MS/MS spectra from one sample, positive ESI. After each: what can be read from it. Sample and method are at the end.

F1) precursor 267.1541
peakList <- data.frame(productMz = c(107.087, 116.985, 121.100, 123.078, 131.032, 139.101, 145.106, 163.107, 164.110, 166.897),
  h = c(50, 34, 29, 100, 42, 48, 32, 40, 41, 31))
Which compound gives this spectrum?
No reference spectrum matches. No confident formula. By mass alone: 163.107 C6H15N2O3+. Retention 11.0 min.

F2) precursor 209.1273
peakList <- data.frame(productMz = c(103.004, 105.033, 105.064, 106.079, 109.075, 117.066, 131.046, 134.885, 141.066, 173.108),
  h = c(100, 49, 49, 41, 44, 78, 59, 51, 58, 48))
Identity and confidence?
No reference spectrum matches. No confident formula. By mass alone: 141.066 C6H9N2O2+. Retention 11.1 min.

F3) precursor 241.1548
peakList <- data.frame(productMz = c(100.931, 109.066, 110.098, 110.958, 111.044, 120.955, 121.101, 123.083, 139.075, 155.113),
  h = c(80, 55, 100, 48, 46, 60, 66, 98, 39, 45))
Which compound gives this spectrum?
Best ion formula, uncertain: C12H21N2O3+. Some main peaks are unassigned, so the spectrum may be mixed. Retention 11.3 min.

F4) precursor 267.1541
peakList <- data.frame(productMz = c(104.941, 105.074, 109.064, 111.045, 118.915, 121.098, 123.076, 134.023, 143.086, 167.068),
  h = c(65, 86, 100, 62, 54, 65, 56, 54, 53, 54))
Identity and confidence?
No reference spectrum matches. No confident formula. Retention 11.3 min.

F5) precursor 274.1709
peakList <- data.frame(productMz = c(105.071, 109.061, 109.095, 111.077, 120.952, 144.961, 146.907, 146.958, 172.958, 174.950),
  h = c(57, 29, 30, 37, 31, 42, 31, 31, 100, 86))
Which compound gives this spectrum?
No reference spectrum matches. No confident formula. Retention 11.3 min.

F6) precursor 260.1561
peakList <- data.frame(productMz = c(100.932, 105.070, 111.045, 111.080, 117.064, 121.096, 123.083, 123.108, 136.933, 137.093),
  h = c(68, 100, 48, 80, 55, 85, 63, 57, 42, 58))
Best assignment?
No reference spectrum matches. No confident formula. Retention 11.3 min.

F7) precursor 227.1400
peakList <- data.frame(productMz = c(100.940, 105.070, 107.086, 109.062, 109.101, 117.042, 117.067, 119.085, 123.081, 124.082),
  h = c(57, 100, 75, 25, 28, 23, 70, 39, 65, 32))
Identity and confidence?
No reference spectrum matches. Formula candidates: C11H19N2O3+ (53% of fragment height). By mass alone: 119.085 C9H11+, 109.101 C8H13+, 107.086 C8H11+, 105.070 C8H9+. Retention 11.8 min.

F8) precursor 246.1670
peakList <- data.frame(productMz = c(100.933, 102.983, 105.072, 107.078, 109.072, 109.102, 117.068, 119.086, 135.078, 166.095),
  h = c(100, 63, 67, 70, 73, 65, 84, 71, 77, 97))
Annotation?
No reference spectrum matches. No confident formula. Retention 11.9 min.

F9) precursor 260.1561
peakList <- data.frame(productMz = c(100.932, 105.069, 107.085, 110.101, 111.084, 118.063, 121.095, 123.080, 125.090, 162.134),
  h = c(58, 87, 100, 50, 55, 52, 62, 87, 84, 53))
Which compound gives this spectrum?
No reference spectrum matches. No confident formula. Retention 11.9 min.

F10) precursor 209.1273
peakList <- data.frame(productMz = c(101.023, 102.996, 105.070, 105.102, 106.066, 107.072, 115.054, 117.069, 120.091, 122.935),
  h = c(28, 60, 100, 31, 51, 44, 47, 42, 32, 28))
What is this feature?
Possibly a dimer of the ion at 105.070. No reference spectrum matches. No confident formula. By mass alone: 117.069 C9H9+, 106.066 C7H8N+, 105.102 C4H13N2O+, 105.070 C8H9+. Retention 12.0 min.

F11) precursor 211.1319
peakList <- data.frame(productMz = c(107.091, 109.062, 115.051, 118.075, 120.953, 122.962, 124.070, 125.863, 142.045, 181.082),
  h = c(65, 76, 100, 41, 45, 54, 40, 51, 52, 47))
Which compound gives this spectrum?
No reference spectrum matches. No confident formula. Retention 12.1 min.

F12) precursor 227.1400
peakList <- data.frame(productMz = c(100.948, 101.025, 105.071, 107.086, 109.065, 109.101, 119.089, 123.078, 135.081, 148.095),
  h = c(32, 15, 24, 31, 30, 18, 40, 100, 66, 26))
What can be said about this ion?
Best ion formula, uncertain: C11H19N2O3+. Another ion of the same compound would help confirm this. Some main peaks are unassigned, so the spectrum may be mixed. Retention 12.1 min.

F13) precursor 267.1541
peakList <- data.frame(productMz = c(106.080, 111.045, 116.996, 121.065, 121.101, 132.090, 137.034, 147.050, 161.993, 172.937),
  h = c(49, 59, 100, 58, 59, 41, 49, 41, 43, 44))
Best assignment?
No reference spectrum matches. No confident formula. By mass alone: 121.101 C9H13+. Retention 12.3 min.

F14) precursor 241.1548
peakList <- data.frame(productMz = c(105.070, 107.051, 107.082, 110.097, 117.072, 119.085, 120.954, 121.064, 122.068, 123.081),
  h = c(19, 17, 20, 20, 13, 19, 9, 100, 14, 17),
  ann = c("C8H9+", NA, "C3H11N2O2+", "C7H12N+", NA, "C9H11+", NA, "C8H9O+", NA, NA))
Which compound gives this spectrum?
Best ion formula, uncertain: C12H21N2O3+. (p = 0.86). Retention 12.3 min.

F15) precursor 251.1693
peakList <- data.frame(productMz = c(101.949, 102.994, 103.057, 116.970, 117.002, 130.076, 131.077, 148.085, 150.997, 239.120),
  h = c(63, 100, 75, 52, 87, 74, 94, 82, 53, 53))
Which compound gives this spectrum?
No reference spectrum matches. No confident formula. Retention 12.3 min.

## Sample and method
Listed for the study as a whole: rat, mouse
MS platform: 6530 QTOF/MS
Preparation in this study: Plasma samples from orally dosed animals analysed by LC-MS/MS on an Agilent 6530 QTOF.
Time: 2 h
Material: plasma
Project: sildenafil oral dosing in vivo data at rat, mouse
